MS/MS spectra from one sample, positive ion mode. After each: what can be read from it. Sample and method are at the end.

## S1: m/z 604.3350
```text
120.0809; 32 C8H10N+
122.0600; 11 C7H8NO+
183.1494; 20 C10H19N2O+
185.0921; 30 C8H13N2O3+
196.0606; 10 C9H10NO4+
211.1442; 13 C11H19N2O2+
213.0871; 72 C9H13N2O4+
229.1547; 5 C11H21N2O3+
233.1650; 26 C14H21N2O+
261.1601; 14 C15H21N2O2+
279.1705; 29 C15H23N2O3+
298.1762; 13 C14H24N3O4+
308.1606; 26 C15H22N3O4+
326.1712; 100 C15H24N3O5+
327.1743; 9
360.1558; 5 C18H22N3O5+
445.2446; 9 C23H33N4O5+
473.2398; 24 C24H33N4O6+
```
Tentatively CC(C)CC(N)C(=O)N1CCCC1C(=O)NC(CC(=O)O)C(=O)NC(CC(C)C)C(=O)NC(Cc1ccccc1)C(=O)O or a related isomer (C30H45N5O8, [M+H]+). Likely class: Polypeptides. It comes off at 3.7 min.

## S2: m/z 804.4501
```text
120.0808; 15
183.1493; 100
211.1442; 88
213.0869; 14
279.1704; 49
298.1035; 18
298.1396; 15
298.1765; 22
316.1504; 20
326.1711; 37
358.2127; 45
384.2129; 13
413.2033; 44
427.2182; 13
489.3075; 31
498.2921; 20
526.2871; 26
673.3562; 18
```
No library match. Formula: undetermined. Fragments with one fitting formula: 120.0808 C8H10N+. Commonly read as 120.0808 (phenylalanine immonium), though other structures fit. It comes off at 3.9 min.

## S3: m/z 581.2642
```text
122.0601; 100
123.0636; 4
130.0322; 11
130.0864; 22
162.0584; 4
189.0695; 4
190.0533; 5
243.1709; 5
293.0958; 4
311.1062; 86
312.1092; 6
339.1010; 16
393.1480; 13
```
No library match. Ranked ion formulas (unconfirmed): C27H41N4O8S+ 0.12. Fragments with one fitting formula: 130.0864 C6H12NO2+, 122.0601 C7H8NO+. It comes off at 3.9 min.

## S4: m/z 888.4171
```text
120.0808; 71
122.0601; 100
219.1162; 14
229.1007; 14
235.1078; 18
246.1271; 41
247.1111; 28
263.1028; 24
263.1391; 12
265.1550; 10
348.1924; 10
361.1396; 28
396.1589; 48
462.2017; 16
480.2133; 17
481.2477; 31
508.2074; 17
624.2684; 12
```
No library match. Formula: undetermined. Fragments with one fitting formula: 122.0601 C7H8NO+, 120.0808 C8H10N+. Commonly read as 120.0808 (phenylalanine immonium), though other structures fit. It comes off at 4.1 min.

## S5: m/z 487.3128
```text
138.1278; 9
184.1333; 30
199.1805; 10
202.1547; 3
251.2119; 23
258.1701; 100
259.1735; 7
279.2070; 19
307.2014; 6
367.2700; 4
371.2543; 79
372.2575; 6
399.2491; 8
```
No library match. Ranked ion formulas (unconfirmed): C23H43N4O7+ 0.16. Fragments with one fitting formula: 138.1278 C9H16N+. It comes off at 4.7 min.

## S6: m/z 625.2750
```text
123.0805; 4 C8H11O+
155.0105; 16 C3H8O5P+
299.2581; 100 C18H35O3+
300.2615; 12
379.2248; 4 C18H36O6P+
435.2508; 19 C21H40O7P+
436.2544; 3
```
Ion C24H51O14P2+, likely [M+H]+ of C24H50O14P2; structure open. Likely class: Glycerophospholipids. It comes off at 6.4 min.
Structure candidates for C24H50O14P2 [M+H]+, most likely first: CCC(C)CCCCCCCCCCC(=O)OCC(O)COP(=O)(O)OCC(O)COP(=O)(O)OCC(O)CO (in silico): 9% | CCCCCCCCCCCCCCC(=O)OCC(O)COP(=O)(O)OCC(O)COP(=O)(O)OCC(O)CO (in silico): 5% | CC(C)CCCCCCCCCCCC(=O)OCC(O)COP(=O)(O)OCC(O)COP(=O)(O)OCC(O)CO (in silico): 4% | other: 82%

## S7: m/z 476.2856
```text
101.0598; 42 C5H9O2+
107.0856; 26 C8H11+
109.0649; 40 C7H9O+
109.1013; 29 C8H13+
111.0805; 57 C7H11O+
113.0598; 83 C6H9O2+
115.0754; 42 C6H11O2+
121.1011; 35 C9H13+
123.0805; 100 C8H11O+
123.1168; 24 C9H15+
125.0962; 16 C8H13O+
131.0704; 17 C6H11O3+
137.0961; 42 C9H13O+
139.0755; 28 C8H11O2+
155.1068; 18 C9H15O2+
157.0858; 21 C8H13O3+
169.0859; 36 C9H13O3+
179.1069; 20 C11H15O2+
```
Ion C23H42NO9+, likely [M+NH4]+ of C23H38O9; structure open. It comes off at 7.2 min.

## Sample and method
Source: Streptomyces sp. BK042
Acquired on: Q Exactive
Run details: extract: methanol-water (1:1); medium: R2A; strain: Streptomyces sp. BK042; method: C18 reverse phase, positive mode, Q Exactive; material: culture supernatant
Project: Populus trees 153 microbial isolates
Keywords: Populus tree, Plant-microbiome
